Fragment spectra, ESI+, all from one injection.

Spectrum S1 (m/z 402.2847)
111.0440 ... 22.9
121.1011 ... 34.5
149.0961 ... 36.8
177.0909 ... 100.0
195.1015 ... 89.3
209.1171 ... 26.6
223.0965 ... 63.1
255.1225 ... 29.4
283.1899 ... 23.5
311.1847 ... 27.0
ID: Best ion formula, uncertain: C21H40NO6+. It comes off at 6.1 min.
Peaks:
  m/z 111.0440 C6H7O2+
  m/z 121.1011 C9H13+
  m/z 149.0961 C10H13O+
  m/z 177.0909 C11H13O2+
  m/z 195.1015 C11H15O3+
  m/z 209.1171 C12H17O3+
  m/z 283.1899 C16H27O4+

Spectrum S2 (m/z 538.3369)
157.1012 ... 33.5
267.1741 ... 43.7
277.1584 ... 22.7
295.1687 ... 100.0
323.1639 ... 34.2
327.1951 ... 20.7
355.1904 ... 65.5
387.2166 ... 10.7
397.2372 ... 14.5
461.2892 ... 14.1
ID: C29H48NO8+; most likely C29H44O8 as [M+NH4]+. No structure assigned. It comes off at 6.1 min.
Ranked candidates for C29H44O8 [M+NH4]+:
  Caseargrewins k, C=CC(C)=CCC1(C)C(C)C(O)C(O)C23C(=CC(OC(=O)CCCCC)CC12)C(OC)OC3OC(C)=O: 21%
  not listed: 79%
Peaks:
  m/z 157.1012 C12H13+
  m/z 267.1741 C19H23O+
  m/z 277.1584 C20H21O+
  m/z 295.1687 C20H23O2+
  m/z 461.2892 C27H41O6+

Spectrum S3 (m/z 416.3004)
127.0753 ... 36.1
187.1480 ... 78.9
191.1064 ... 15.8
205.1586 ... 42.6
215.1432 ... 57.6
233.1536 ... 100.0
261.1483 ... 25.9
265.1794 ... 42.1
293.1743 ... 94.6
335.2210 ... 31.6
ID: Best ion formula, uncertain: C22H42NO6+. Much of the strong signal is not assigned to this ion. It comes off at 6.1 min.

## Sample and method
Organism: Homo sapiens
MS platform: Q Exactive
Preparation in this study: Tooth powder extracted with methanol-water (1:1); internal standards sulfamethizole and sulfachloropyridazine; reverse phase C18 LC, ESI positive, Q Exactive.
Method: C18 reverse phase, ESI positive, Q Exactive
Clinical group: no disease reported
Material: tooth powder
Extract: methanol-water (1:1)
Project: phase2 1000 teeth
Keywords: Teeth, Stains
